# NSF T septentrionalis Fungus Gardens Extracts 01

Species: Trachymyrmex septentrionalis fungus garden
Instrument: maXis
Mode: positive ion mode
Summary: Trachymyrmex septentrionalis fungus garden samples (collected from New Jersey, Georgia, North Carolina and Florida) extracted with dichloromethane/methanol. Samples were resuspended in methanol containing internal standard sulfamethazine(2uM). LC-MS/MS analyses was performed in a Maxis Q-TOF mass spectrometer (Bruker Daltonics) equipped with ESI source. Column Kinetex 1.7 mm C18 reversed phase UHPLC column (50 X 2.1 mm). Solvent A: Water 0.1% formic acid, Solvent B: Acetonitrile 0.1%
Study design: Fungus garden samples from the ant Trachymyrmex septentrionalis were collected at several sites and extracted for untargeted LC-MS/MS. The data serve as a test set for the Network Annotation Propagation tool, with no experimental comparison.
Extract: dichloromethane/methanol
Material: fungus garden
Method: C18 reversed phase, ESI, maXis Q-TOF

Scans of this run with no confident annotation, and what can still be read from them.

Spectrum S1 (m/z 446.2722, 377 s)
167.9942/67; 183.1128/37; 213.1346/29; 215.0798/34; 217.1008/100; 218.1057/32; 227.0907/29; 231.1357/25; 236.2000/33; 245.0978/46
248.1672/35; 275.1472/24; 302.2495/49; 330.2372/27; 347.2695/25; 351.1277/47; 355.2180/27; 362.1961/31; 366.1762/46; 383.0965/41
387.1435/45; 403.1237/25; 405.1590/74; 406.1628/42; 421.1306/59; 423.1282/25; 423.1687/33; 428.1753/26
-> Best ion formula, uncertain: C22H40NO8+. This scan alone may not settle the call. Much of the strong signal is not assigned to this ion.

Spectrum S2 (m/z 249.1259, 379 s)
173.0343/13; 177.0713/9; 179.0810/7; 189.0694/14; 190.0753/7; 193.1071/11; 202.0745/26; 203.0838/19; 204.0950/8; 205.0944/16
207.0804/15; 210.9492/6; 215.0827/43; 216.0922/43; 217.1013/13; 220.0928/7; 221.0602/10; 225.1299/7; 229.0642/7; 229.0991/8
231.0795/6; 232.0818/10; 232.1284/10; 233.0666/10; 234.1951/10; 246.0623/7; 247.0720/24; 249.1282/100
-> Best ion formula, uncertain: C18H17O+. Another ion of the same compound would help confirm this.

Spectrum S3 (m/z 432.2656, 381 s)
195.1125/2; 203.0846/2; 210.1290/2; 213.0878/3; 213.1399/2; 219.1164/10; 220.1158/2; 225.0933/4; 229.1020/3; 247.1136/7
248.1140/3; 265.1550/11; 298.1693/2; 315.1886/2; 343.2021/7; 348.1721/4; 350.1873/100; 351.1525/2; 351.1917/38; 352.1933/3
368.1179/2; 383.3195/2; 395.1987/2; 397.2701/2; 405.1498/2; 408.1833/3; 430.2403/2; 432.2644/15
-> Best ion formula, uncertain: C27H34N3O2+. This scan alone may not settle the call. (p = 0.78).
Fragment ions: 219.1164: C17H15+; 350.1873: C21H24N3O2+; 432.2644: C27H34N3O2+ precursor

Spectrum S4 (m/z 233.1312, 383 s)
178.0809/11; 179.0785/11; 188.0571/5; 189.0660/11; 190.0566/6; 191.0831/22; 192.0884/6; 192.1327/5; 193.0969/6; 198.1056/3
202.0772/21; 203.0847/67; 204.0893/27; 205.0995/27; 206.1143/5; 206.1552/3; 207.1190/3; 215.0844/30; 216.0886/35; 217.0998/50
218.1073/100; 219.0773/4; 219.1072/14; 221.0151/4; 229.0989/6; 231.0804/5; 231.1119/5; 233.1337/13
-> Best ion formula, uncertain: C18H17+. The call may need more than this one scan.

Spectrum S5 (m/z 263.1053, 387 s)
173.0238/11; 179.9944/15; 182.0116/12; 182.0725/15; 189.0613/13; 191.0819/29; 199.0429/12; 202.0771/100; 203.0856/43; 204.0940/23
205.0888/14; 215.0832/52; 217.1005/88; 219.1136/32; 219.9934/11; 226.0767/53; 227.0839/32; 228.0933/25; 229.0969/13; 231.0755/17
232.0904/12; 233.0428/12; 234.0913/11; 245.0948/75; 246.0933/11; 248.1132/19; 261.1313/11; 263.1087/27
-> Best ion formula, uncertain: C18H15O2+. The call may need more than this one scan. (p = 0.57).
Fragment ions: 182.0725: C13H10O+•; 202.0771: C16H10+•; 203.0856: C16H11+; 204.0940: C16H12+•; 217.1005: C17H13+; 226.0767: C18H10+•; 228.0933: C18H12+•; 245.0948: C18H13O+; 263.1087: C18H15O2+ precursor

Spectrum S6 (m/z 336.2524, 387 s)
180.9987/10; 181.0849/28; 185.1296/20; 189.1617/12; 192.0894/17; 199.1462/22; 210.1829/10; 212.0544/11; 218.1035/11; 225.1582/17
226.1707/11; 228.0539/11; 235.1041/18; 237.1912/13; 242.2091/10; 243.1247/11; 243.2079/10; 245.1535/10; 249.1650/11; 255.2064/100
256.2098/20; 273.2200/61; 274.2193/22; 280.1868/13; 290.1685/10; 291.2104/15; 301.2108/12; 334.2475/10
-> Best ion formula, uncertain: C20H34NO3+. Much of the strong signal is not assigned to this ion.

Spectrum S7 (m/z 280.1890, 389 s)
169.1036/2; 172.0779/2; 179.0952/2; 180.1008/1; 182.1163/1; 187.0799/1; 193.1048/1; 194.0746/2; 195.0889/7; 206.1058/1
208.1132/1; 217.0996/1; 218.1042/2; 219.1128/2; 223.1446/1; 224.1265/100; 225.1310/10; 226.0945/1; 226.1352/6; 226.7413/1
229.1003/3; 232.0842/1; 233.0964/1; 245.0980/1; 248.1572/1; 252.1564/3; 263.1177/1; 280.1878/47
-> Best ion formula, uncertain: C16H26NO3+. This scan alone may not settle the call.

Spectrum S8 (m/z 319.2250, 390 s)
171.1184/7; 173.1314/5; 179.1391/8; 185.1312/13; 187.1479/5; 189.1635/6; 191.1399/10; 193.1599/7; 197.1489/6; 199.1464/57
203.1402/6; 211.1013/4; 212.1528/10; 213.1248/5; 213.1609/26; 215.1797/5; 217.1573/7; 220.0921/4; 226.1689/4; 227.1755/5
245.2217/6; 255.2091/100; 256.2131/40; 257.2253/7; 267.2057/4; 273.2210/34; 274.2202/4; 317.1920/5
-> Ion formula C20H31O3+; adduct and structure open. This scan alone may not settle the call.

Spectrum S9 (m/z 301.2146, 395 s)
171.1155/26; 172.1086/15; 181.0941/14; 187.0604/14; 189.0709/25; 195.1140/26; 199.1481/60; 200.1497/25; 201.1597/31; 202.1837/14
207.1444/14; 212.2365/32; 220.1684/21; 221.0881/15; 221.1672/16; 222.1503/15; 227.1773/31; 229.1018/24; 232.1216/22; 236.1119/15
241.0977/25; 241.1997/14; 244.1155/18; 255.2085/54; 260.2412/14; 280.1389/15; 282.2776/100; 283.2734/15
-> Best ion formula, uncertain: C20H29O2+. This scan alone may not settle the call. Much of the strong signal is not assigned to this ion.

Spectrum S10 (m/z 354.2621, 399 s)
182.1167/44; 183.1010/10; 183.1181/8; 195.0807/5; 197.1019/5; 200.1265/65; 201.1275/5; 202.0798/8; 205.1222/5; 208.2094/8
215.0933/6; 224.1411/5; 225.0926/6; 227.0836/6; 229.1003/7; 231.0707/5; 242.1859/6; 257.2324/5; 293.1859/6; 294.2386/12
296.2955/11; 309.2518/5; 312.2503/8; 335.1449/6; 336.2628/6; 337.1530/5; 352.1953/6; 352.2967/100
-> Ion formula C20H36NO4+; adduct and structure open. This scan alone may not settle the call.

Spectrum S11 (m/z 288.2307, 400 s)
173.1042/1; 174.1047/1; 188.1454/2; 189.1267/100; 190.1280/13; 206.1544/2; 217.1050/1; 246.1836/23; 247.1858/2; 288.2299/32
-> Best ion formula, uncertain: C19H30NO+. This scan alone may not settle the call. (p = 0.73).
Fragment ions: 189.1267: C13H17O+; 288.2299: C19H30NO+ precursor

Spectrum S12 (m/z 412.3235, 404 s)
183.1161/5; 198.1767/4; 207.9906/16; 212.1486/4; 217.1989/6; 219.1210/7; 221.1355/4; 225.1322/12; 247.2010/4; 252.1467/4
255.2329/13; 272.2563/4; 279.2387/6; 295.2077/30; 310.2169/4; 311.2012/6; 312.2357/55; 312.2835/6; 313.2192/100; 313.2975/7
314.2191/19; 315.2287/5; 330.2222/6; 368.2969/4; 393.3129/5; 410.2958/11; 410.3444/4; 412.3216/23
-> Formula candidates: C24H46NO2S+ 0.53. The first would be C24H45NO2S as [M+H]+. If C24H46NO2S+: main product ions: 368.2969 C22H42NOS+, 313.2192 C18H33O2S+, 312.2357 C18H34NOS+, 295.2077 C18H31OS+, 219.1210 C14H19S+, 217.1989 C13H29S+, 183.1161 C14H15+. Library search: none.

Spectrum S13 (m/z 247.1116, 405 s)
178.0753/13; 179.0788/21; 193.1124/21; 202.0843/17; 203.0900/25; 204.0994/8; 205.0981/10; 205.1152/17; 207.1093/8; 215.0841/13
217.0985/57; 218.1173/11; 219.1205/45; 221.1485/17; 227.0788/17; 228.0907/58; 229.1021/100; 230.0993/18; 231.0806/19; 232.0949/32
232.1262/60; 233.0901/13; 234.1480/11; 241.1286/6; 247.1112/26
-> Best ion formula, uncertain: C18H15O+. Much of the strong signal is not assigned to this ion.

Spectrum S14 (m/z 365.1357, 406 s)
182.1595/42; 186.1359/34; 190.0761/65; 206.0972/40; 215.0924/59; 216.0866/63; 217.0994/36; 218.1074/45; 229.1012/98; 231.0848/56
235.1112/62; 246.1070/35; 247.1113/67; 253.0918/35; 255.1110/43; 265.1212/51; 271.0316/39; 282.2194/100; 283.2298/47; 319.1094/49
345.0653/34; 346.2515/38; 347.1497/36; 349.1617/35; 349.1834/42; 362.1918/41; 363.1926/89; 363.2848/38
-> Best ion formula, uncertain: C20H22NaO5+.

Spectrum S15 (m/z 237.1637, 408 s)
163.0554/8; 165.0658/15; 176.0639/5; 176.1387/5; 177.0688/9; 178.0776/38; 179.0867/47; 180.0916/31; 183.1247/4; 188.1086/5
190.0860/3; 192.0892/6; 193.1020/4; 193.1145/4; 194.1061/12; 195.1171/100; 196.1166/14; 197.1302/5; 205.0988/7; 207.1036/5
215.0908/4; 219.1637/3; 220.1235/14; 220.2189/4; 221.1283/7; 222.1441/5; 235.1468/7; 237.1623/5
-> Best ion formula, uncertain: C18H21+.

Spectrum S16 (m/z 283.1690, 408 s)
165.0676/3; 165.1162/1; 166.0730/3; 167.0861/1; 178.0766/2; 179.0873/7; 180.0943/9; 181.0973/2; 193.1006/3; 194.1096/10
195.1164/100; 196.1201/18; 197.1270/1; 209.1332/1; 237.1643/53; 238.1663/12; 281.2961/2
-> Losses from the precursor: CH2O2 to 237.1643. Formula candidates: C19H23O2+ 0.91. If C19H23O2+: assigned ions: 237.1643 C18H21+, 195.1164 C15H15+. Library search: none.

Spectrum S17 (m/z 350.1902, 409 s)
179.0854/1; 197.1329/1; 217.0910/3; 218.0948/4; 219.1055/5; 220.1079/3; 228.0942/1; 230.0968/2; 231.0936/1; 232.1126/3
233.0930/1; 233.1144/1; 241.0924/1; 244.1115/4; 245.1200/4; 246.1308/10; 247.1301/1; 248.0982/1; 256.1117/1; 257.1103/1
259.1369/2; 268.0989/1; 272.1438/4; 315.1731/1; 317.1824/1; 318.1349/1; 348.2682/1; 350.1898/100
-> Losses from the precursor: C6H6 to 272.1438. Formula candidates: C16H33NO3PS+ 0.11. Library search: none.

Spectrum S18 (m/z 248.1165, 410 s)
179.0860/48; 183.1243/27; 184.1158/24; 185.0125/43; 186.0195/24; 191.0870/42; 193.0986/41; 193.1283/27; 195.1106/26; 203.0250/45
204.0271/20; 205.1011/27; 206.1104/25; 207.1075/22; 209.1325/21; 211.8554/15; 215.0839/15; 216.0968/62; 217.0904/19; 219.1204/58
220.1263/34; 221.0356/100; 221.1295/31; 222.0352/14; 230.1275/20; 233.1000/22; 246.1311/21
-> Best ion formula, uncertain: C10H19ClN3O2+. This scan alone may not settle the call. Much of the strong signal is not assigned to this ion.

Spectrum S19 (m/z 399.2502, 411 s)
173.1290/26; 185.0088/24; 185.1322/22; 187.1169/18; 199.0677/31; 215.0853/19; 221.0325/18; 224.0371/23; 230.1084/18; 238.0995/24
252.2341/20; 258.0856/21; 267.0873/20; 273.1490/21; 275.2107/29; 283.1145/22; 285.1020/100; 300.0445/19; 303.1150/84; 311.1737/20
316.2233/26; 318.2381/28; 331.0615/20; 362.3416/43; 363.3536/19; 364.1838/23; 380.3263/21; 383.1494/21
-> Best ion formula, uncertain: C18H40O7P+. This scan alone may not settle the call. Much of the strong signal is not assigned to this ion.
